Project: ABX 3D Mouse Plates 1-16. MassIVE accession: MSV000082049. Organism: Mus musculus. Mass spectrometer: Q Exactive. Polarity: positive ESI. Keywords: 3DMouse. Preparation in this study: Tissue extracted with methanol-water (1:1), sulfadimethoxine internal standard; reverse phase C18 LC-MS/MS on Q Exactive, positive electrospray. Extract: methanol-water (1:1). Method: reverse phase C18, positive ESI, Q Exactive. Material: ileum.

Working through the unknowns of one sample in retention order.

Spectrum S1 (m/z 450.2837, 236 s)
[450.2827, 999] (C23H41NNaO6+ (precursor)),
[86.0967, 641] (C5H12N+),
[211.1321, 305],
[84.0810, 247] (C5H10N+),
[70.0655, 234] (C4H8N+),
[122.0273, 186],
[129.1025, 182],
[136.0763, 178] (C8H10NO+),
[72.0812, 169] (C4H10N+),
[120.0807, 156] (C8H10N+),
[173.1172, 91] (C9H17O3+),
[193.1239, 78],
[293.2117, 77] (C18H29O3+ (C5H12NNaO3 lost)),
[135.1169, 70] (C10H15+),
[91.0544, 67] (C7H7+),
[81.0702, 64] (C6H9+),
[126.0219, 62],
[109.1011, 54] (C8H13+),
[88.0395, 52] (C3H6NO2+),
[87.0553, 50],
[55.0548, 50] (C4H7+),
[147.0438, 49] (C9H7O2+),
[443.0061, 49],
[201.1239, 49],
[95.0859, 46] (C7H11+),
[397.1536, 46],
[155.1069, 44] (C9H15O2+),
[67.0547, 43] (C5H7+),
[323.8271, 42]
Best ion formula, uncertain: C23H41NNaO6+. Another ion of the same compound would help confirm this. Confidence 0.52.

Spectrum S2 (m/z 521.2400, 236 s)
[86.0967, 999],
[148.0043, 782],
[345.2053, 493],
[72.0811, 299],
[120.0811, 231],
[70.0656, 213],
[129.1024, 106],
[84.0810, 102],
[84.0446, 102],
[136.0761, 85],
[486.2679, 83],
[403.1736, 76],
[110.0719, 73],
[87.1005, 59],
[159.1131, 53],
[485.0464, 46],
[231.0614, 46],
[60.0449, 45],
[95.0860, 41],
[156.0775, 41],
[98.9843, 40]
Fragments with one fitting formula: 159.1131 C7H15N2O2+, 136.0761 C8H10NO+, 129.1024 C6H13N2O+, 120.0811 C8H10N+, 86.0967 C5H12N+, 84.0810 C5H10N+, 84.0446 C4H6NO+, 72.0811 C4H10N+, 70.0656 C4H8N+. Commonly read as 120.0811 (phenylalanine immonium), 86.0967 (leucine or isoleucine immonium), 70.0656 (proline immonium), though other structures fit.

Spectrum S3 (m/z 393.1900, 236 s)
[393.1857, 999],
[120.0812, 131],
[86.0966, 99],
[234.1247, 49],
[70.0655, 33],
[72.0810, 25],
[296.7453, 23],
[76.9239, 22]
Fragments with one fitting formula: 120.0812 C8H10N+, 86.0966 C5H12N+, 72.0810 C4H10N+, 70.0655 C4H8N+. Commonly read as 120.0812 (phenylalanine immonium), 86.0966 (leucine or isoleucine immonium), 70.0655 (proline immonium), though other structures fit.
